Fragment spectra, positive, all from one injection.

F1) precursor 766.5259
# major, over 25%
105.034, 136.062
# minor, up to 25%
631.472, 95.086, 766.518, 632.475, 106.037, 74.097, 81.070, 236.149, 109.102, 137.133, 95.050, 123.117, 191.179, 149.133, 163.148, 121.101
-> Low-mass fragments fit 136.062 C5H6N5+, 95.086 C7H11+. Often a marker: 136.062 (protonated adenine); isomers are possible. Retention time: 768 s.

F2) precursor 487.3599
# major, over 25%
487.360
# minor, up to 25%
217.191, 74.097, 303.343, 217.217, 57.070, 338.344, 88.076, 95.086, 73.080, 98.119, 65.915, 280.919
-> Composition C25H52NaO7+; not identified further. Another ion of the same compound would help confirm this. Retention time: 710 s.

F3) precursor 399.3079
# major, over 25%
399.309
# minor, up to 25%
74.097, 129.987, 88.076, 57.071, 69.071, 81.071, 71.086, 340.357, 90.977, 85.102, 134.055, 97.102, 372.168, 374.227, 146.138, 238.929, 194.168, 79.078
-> Low-mass fragments fit 97.102 C7H13+, 88.076 C4H10NO+. Retention time: 764 s.

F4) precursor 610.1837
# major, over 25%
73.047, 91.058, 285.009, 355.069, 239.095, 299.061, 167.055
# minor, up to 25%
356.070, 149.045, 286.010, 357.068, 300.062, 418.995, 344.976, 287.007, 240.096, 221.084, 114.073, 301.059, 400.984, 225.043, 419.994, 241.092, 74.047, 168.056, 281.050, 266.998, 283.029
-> Likely siloxane background ion. Retention time: 760 s.

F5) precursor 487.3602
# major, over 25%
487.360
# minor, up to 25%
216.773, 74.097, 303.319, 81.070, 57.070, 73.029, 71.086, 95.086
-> Composition C25H52NaO7+; not identified further. Another ion of the same compound would help confirm this. Retention time: 745 s.

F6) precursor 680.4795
# major, over 25%
495.265 [C30H40O4P+], 439.203 [C26H32O4P+], 383.140 [C22H24O4P+], 551.328 [C34H48O4P+], 496.269, 57.071 [C4H9+ (*C(C)(C)C)], 327.077 [C18H16O4P+]
# minor, up to 25%
607.391 [C38H56O4P+], 440.206, 74.097, 552.332, 608.396, 384.145, 348.249, 497.271, 612.484, 70.065, 663.448, 328.080, 81.070 [C6H9+], 95.086 [C7H11+], 136.062, 60.045, 145.061, 67.055 [C5H7+], 147.117, 109.101, 83.086
-> Likely Tris(2,4-di-tert-butylphenyl)phosphate, CC(C)(C)c1ccc(OP(=O)(Oc2ccc(C(C)(C)C)cc2C(C)(C)C)Oc2ccc(C(C)(C)C)cc2C(C)(C)C)c(C(C)(C)C)c1 (C42H63O4P, [M+NH4]+). Class: Organic phosphoric acids and derivatives. Retention time: 780 s.
Chance of each structure for C42H63O4P [M+NH4]+: Tris(2,4-di-tert-butylphenyl)phosphate, CC(C)(C)c1ccc(OP(=O)(Oc2ccc(C(C)(C)C)cc2C(C)(C)C)Oc2ccc(C(C)(C)C)cc2C(C)(C)C)c(C(C)(C)C)c1, p=83%; other, p=17%

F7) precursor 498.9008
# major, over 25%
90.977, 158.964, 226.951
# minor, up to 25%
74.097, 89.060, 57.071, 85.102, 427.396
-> Likely salt cluster ion: C7H3O10F6Na6+. Retention time: 772 s.

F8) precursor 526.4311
# major, over 25%
89.060, 133.086, 231.065
# minor, up to 25%
495.348, 57.071 [C4H9+], 74.097, 177.112, 71.086 [C5H11+], 477.336, 69.070 [C5H9+], 95.086 [C7H11+], 233.080, 287.129, 85.102 [C6H13+], 232.068, 271.096, 109.101 [C8H13+], 83.086 [C6H11+], 55.055 [C4H7+], 90.063, 81.070 [C6H9+], 87.044 [C4H7O2+], 134.089, 478.338, 73.065, 149.133, 327.201, 97.101
-> Best ion formula, uncertain: C27H60NO8+. Retention time: 736 s.
Chance of each structure for C27H56O8 [M+NH4]+: CCCCCCCCCCCCCOCCOCCOCCOCCOCCOCCOCCO, p=23%; CC(C)CCCCCCCCCCOCCOCCOCCOCCOCCOCCOCCO, p=3%; CCCCCCCCCCCC(C)OCCOCCOCCOCCOCCOCCOCCO (in silico), p=3%; other, p=71%

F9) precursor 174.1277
# major, over 25%
174.128 [C12H16N+ precursor]
# minor, up to 25%
132.081 [C9H10N+], 118.065 [C8H8N+], 159.104 [C11H13N+•], 145.088, 148.096, 144.080 [C10H10N+], 73.029, 158.096 [C11H12N+], 57.034, 104.071, 160.108, 128.070, 133.084, 106.065 [C7H8N+], 158.082, 91.019
-> Likely 2,2,4-Trimethyl-1,2-dihydroquinoline, CC1=CC(C)(C)Nc2ccccc21 (C12H15N, [M+H]+). Class: Quinolines and derivatives. Retention time: 767 s.
Chance of each structure for C12H15N [M+H]+: 2,2,4-Trimethyl-1,2-dihydroquinoline, CC1=CC(C)(C)Nc2ccccc21, p=83%; other, p=17%

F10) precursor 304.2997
# major, over 25%
304.300 [C21H38N+ precursor], 80.050 [C5H6N+]
# minor, up to 25%
217.085, 57.071 [C4H9+], 91.055 [C7H7+], 71.086 [C5H11+], 58.066 [C3H8N+], 81.053, 212.237 [C14H30N+], 50.917, 285.011, 166.823, 96.019, 113.060, 217.840, 57.065, 58.072
-> [M]+ of C21H38N; a weak lead is Benzododecinium, CCCCCCCCCCCC[N+](C)(C)Cc1ccccc1 or something close to it. Retention time: 733 s.
Chance of each structure for C21H38N [M]+: Benzododecinium, CCCCCCCCCCCC[N+](C)(C)Cc1ccccc1, p=66%; Cetylpyridinium, CCCCCCCCCCCCCCCC[n+]1ccccc1, p=6%; other, p=28%

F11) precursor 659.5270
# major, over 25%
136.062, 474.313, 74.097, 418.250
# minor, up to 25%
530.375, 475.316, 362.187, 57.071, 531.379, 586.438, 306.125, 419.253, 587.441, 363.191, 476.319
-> Low-mass fragments fit 136.062 C5H6N5+, 74.097 C4H12N+. Often a marker: 136.062 (protonated adenine); isomers are possible. Retention time: 726 s.

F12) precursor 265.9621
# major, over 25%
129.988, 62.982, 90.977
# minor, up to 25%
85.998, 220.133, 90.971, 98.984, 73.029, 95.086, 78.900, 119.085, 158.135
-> Likely inorganic or metal-containing ion. Retention time: 773 s.

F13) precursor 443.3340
# major, over 25%
443.335 [C23H48NaO6+ precursor]
# minor, up to 25%
57.071 [C4H9+], 71.086 [C5H11+], 85.102 [C6H13+], 74.097, 371.325, 59.050 [C3H7O+], 340.356, 83.086 [C6H11+], 303.336, 92.050, 338.343, 62.982, 95.086 [C7H11+], 88.076, 81.071 [C6H9+], 69.071 [C5H9+], 97.102 [C7H13+], 389.336, 55.055 [C4H7+], 261.129, 89.060, 372.328
-> Ion C23H48NaO6+, likely [M+Na]+ of C23H48O6; structure open. Another ion of the same compound would help confirm this. Retention time: 729 s.

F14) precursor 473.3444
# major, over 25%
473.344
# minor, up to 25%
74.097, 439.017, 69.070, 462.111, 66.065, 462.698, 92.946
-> Low-mass fragments fit 74.097 C4H12N+, 69.070 C5H9+. Retention time: 747 s.

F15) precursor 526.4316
# major, over 25%
89.060, 133.086
# minor, up to 25%
74.097, 57.071 [C4H9+], 177.112, 303.335, 327.201 [C14H31O8+], 71.086 [C5H11+], 85.102 [C6H13+], 90.063, 134.090, 97.101, 87.044, 81.070
-> Best ion formula, uncertain: C27H60NO8+. Retention time: 766 s.

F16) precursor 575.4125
# major, over 25%
575.411 [C29H60NaO9+ precursor]
# minor, up to 25%
57.071 [C4H9+], 71.086 [C5H11+], 59.050 [C3H7O+], 85.102 [C6H13+], 89.060 [C4H9O2+], 74.097, 133.086, 95.086 [C7H11+], 303.330, 81.070 [C6H9+], 69.070 [C5H9+], 191.179 [C14H23+], 195.123 [C8H19O5+], 117.091 [C6H13O2+], 83.086 [C6H11+], 67.055 [C5H7+], 55.055 [C4H7+], 109.102 [C8H13+], 450.375, 63.933, 324.233, 97.101 [C7H13+], 135.116, 121.102, 133.101, 93.070 [C7H9+], 303.741
-> Best ion formula, uncertain: C29H60NaO9+. Another ion of the same compound would help confirm this. Retention time: 714 s.

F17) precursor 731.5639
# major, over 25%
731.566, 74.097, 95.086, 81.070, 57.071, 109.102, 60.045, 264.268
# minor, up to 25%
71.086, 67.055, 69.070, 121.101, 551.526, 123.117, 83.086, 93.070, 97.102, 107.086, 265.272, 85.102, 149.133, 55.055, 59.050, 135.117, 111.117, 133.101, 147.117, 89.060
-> Low-mass fragments fit 149.133 C11H17+, 111.117 C8H15+, 109.102 C8H13+, 107.086 C8H11+, 97.102 C7H13+, 95.086 C7H11+, 93.070 C7H9+, 89.060 C4H9O2+, 85.102 C6H13+, 83.086 C6H11+, 71.086 C5H11+. Retention time: 716 s.

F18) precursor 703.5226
# major, over 25%
703.523 [C39H72N2NaO7+ precursor], 136.062, 435.283 [C22H40N2NaO5+]
# minor, up to 25%
616.491 [C36H67NNaO5+], 128.032 [C3H7NNaO3+], 164.093, 617.492, 348.251 [C19H35NNaO3+], 74.097 [C4H12N+], 436.287, 685.512 [C39H70N2NaO6+], 95.086 [C7H11+], 417.271, 137.066, 686.518, 110.022, 57.071, 81.070, 303.338
-> [M+Na]+ of C39H72N2O7; a weak lead is CCCCCCCC=CCCCCCCCC(=O)OC(CCCCCCCC)CCCCCCCC(=O)NCC(=O)NC(CO)C(=O)O or something close to it. Another ion of the same compound would help confirm this. Retention time: 752 s.

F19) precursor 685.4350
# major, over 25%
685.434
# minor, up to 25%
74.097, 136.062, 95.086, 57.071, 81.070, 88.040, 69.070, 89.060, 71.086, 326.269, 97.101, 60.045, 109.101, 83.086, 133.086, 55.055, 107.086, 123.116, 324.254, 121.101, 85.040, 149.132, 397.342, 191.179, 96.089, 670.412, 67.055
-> Composition C42H63NaO4P+; not identified further. Another ion of the same compound would help confirm this. Retention time: 779 s.

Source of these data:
Source given for the study: environmental samples
MS platform: Q Exactive HF
Preparation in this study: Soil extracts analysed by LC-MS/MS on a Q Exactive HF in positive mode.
Setting: forest
Material: forest soil
Method: positive mode LC-MS/MS, Q Exactive HF
Study: Tuebingen Forest Soil Meta-Metabolome
Repository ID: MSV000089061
